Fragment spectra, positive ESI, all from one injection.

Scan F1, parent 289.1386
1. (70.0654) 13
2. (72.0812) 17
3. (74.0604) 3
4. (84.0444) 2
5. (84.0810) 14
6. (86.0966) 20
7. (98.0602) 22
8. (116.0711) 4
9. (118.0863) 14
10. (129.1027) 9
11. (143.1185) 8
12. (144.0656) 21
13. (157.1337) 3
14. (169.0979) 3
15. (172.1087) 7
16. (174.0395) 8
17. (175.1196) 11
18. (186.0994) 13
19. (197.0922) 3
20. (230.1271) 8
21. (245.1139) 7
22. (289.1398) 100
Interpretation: Best ion formula, uncertain: C12H21N2O6+. Likely class: Carboxylic acids and derivatives. tR 22 s.
Peak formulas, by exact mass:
- 289.1398: C12H21N2O6+ precursor
- 245.1139: C10H17N2O5+
- 197.0922: C9H13N2O3+
- 174.0395: C6H8NO5+
- 169.0979: C8H13N2O2+
- 157.1337: C8H17N2O+
- 144.0656: C6H10NO3+
- 143.1185: C7H15N2O+
- 129.1027: C6H13N2O+
- 118.0863: C5H12NO2+
- 116.0711: C5H10NO2+
- 98.0602: C5H8NO+
- 86.0966: C5H12N+
- 84.0810: C5H10N+
- 84.0444: C4H6NO+
- 74.0604: C3H8NO+
- 72.0812: C4H10N+
- 70.0654: C4H8N+
Chance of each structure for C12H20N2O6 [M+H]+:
- 20% CNC(CCC(=O)NC(CCC(C)=O)C(=O)O)C(=O)O
- 80% something else

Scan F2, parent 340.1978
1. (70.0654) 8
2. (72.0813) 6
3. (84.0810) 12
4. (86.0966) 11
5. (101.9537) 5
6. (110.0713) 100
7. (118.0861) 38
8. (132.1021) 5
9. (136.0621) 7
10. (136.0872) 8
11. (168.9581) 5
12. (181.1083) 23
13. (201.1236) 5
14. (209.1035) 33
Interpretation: [M+H]+ of C15H25N5O4; a weak lead is CC(C)CC(N)C(=O)NC(Cc1cnc[nH]1)C(=O)NC(C)C(=O)O or something close to it. Likely class: Polypeptides. tR 26 s.
Peak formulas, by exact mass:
- 209.1035: C9H13N4O2+
- 201.1236: C9H17N2O3+
- 181.1083: C8H13N4O+
- 136.0872: C7H10N3+
- 136.0621: C5H6N5+
- 132.1021: C6H14NO2+
- 118.0861: C5H12NO2+
- 110.0713: C5H8N3+
- 86.0966: C5H12N+
- 84.0810: C5H10N+
- 72.0813: C4H10N+
- 70.0654: C4H8N+

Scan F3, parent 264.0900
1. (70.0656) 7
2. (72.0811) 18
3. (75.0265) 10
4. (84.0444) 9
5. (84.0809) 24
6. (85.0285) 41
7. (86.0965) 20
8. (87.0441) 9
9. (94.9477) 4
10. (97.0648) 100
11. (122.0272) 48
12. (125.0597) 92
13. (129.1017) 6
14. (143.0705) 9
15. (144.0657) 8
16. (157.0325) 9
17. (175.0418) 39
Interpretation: C10H18NO5S+; most likely C10H17NO5S as [M+H]+. No structure assigned. tR 28 s.
Peak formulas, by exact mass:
- 175.0418: C7H11O3S+
- 157.0325: C7H9O2S+
- 144.0657: C6H10NO3+
- 143.0705: C7H11O3+
- 125.0597: C7H9O2+
- 122.0272: C3H8NO2S+
- 97.0648: C6H9O+
- 87.0441: C4H7O2+
- 86.0965: C5H12N+
- 85.0285: C4H5O2+
- 84.0809: C5H10N+
- 84.0444: C4H6NO+
- 75.0265: C3H7S+
- 72.0811: C4H10N+
- 70.0656: C4H8N+

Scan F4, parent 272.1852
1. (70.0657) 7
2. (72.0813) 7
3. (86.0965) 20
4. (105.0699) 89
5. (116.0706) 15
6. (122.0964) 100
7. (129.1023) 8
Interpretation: Best ion formula, uncertain: C14H26NO4+. tR 39 s.
Peak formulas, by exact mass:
- 122.0964: C8H12N+
- 116.0706: C5H10NO2+
- 105.0699: C8H9+
- 86.0965: C5H12N+
- 72.0813: C4H10N+
- 70.0657: C4H8N+

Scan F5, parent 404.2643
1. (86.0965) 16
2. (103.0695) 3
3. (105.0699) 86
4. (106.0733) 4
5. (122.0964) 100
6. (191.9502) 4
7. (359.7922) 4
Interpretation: By mass alone: 122.0964 C8H12N+, 105.0699 C8H9+, 86.0965 C5H12N+. Possible markers: 86.0965 (leucine or isoleucine immonium). Formula candidates: C20H38NO7+ (score 0.41, explains 68%). tR 42 s.

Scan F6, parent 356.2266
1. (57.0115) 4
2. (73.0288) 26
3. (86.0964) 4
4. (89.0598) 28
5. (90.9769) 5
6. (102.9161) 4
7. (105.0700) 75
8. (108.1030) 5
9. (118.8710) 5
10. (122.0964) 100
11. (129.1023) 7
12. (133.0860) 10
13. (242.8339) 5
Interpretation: The ion is C15H34NO8+. This scan alone may not settle the call. tR 43 s.
Peak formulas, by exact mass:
- 133.0860: C6H13O3+
- 105.0700: C8H9+
- 89.0598: C4H9O2+
- 73.0288: C3H5O2+

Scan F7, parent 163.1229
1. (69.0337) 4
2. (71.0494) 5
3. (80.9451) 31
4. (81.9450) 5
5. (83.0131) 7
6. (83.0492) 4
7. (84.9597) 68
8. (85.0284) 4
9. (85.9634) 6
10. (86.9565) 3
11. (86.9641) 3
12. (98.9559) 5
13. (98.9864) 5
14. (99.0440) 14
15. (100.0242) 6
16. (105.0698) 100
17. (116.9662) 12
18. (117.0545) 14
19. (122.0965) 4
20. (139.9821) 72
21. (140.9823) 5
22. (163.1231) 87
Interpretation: The ion is C10H15N2+. This scan alone may not settle the call. Some main peaks are unassigned, so the spectrum may be mixed. tR 82 s.

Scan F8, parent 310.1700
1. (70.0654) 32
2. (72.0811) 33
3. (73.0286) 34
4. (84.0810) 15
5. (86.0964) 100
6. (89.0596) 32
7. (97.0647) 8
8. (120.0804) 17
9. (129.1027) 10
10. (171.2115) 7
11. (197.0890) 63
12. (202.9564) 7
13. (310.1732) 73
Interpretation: By mass alone: 171.2115 C12H27+, 129.1027 C6H13N2O+, 89.0596 C4H9O2+, 86.0964 C5H12N+, 84.0810 C5H10N+, 73.0286 C3H5O2+, 72.0811 C4H10N+, 70.0654 C4H8N+. Possible markers: 89.0596 (polyethylene glycol unit), 86.0964 (leucine or isoleucine immonium), 70.0654 (proline immonium). tR 101 s.

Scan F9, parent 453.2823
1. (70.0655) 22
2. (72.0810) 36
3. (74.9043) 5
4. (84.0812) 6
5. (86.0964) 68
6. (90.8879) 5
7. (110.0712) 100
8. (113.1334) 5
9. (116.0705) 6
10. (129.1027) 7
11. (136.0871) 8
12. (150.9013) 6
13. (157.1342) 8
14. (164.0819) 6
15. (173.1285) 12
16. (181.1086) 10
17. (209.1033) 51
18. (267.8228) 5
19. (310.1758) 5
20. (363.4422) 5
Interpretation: C21H37N6O5+; most likely C21H36N6O5 as [M+H]+. No structure assigned. Likely class: Polypeptides. tR 101 s.
Peak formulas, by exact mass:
- 310.1758: C15H24N3O4+
- 209.1033: C9H13N4O2+
- 181.1086: C8H13N4O+
- 173.1285: C8H17N2O2+
- 164.0819: C8H10N3O+
- 157.1342: C8H17N2O+
- 136.0871: C7H10N3+
- 129.1027: C6H13N2O+
- 116.0705: C5H10NO2+
- 113.1334: C8H17+
- 110.0712: C5H8N3+
- 86.0964: C5H12N+
- 84.0812: C5H10N+
- 72.0810: C4H10N+
- 70.0655: C4H8N+

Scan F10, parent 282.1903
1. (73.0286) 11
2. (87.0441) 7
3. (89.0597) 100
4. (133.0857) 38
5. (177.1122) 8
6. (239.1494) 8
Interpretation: [M+NH4]+ of C12H24O6; a weak lead is 18-Crown-6, C1COCCOCCOCCOCCOCCO1 or something close to it. Likely class: Organooxygen compounds. tR 178 s.
Peak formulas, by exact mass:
- 239.1494: C10H23O6+
- 177.1122: C8H17O4+
- 133.0857: C6H13O3+
- 89.0597: C4H9O2+
- 87.0441: C4H7O2+
- 73.0286: C3H5O2+
Chance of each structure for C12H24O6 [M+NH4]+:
- 46% 18-Crown-6, C1COCCOCCOCCOCCOCCO1
- 54% something else

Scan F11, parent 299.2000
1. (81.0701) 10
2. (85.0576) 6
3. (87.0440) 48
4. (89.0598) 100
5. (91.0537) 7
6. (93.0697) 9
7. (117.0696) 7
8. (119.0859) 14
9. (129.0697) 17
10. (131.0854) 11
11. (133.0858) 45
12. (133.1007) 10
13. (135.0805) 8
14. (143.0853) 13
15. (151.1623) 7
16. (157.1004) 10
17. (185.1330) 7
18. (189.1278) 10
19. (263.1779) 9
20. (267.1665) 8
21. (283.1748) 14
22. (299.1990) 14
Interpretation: Best ion formula, uncertain: C20H27O2+. tR 215 s.
Peak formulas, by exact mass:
- 299.1990: C20H27O2+ precursor
- 189.1278: C13H17O+
- 185.1330: C14H17+
- 157.1004: C12H13+
- 143.0853: C11H11+
- 135.0805: C9H11O+
- 133.1007: C10H13+
- 131.0854: C10H11+
- 129.0697: C10H9+
- 119.0859: C9H11+
- 117.0696: C9H9+
- 93.0697: C7H9+
- 91.0537: C7H7+
- 87.0440: C4H7O2+
- 81.0701: C6H9+

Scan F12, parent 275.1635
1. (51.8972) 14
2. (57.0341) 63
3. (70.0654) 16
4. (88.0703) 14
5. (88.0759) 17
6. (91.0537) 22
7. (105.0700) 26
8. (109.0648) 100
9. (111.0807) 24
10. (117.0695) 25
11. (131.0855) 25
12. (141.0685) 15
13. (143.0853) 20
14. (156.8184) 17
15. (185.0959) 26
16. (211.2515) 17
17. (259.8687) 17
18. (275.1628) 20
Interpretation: By mass alone: 143.0853 C11H11+, 131.0855 C10H11+, 117.0695 C9H9+, 111.0807 C7H11O+, 109.0648 C7H9O+, 105.0700 C8H9+, 91.0537 C7H7+, 88.0759 C4H10NO+, 70.0654 C4H8N+, 57.0341 C3H5O+. Possible markers: 91.0537 (benzyl or tropylium), 70.0654 (proline immonium). tR 227 s.

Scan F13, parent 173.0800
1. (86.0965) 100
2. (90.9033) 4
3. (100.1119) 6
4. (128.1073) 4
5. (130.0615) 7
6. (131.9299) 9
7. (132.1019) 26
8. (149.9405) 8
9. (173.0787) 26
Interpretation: No annotation. tR 340 s.

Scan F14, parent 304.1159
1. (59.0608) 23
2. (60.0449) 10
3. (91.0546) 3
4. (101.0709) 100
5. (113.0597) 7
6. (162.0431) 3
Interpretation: By mass alone: 113.0597 C6H9O2+, 101.0709 C4H9N2O+, 60.0449 C2H6NO+, 59.0608 C2H7N2+. tR 358 s.

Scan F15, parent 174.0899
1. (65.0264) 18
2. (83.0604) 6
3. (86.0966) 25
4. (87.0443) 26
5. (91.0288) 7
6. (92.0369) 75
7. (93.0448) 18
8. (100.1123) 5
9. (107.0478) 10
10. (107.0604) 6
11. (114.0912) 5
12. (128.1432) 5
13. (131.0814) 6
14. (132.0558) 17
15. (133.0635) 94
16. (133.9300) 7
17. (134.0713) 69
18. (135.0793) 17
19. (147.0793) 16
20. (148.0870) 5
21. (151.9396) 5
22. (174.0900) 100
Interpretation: Mass differences fit HCN to 147.0793. By mass alone: 134.0713 C7H8N3+, 107.0604 C6H7N2+, 86.0966 C5H12N+. Possible markers: 86.0966 (leucine or isoleucine immonium). tR 410 s.

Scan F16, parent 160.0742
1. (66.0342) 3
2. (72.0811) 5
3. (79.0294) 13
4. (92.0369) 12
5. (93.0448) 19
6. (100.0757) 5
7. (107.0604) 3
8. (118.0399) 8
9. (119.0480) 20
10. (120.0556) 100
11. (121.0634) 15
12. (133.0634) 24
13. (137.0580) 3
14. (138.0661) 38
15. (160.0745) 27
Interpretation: Mass differences fit HCN to 133.0634. By mass alone: 120.0556 C6H6N3+, 118.0399 C6H4N3+, 93.0448 C5H5N2+, 72.0811 C4H10N+. tR 419 s.

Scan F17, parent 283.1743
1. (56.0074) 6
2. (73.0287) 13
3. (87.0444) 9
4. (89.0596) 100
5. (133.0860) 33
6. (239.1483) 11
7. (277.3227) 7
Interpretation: Likely Hexaethylene glycol, OCCOCCOCCOCCOCCOCCO or a close isomer (C12H26O7, [M+H]+). Likely class: Organooxygen compounds. tR 450 s.
Peak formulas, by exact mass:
- 239.1483: C10H23O6+
- 133.0860: C6H13O3+
- 89.0596: C4H9O2+
- 87.0444: C4H7O2+
- 73.0287: C3H5O2+
Chance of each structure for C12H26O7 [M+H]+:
- 43% Hexaethylene glycol, OCCOCCOCCOCCOCCOCCO
- 57% something else

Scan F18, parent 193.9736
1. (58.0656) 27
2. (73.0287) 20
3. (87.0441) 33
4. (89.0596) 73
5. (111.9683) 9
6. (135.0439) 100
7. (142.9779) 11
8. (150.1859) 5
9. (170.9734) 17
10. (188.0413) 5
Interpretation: Reads as inorganic or metal-containing ion. This scan alone may not settle the call. tR 513 s.

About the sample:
Source given for the study: environmental samples
Instrument: Q Exactive
Preparation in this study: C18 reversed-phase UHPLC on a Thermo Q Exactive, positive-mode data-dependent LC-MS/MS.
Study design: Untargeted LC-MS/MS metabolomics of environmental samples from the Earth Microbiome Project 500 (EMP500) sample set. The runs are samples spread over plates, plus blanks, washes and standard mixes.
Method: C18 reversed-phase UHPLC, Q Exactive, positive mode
Title: EMP 500 Metabolomics
Tags: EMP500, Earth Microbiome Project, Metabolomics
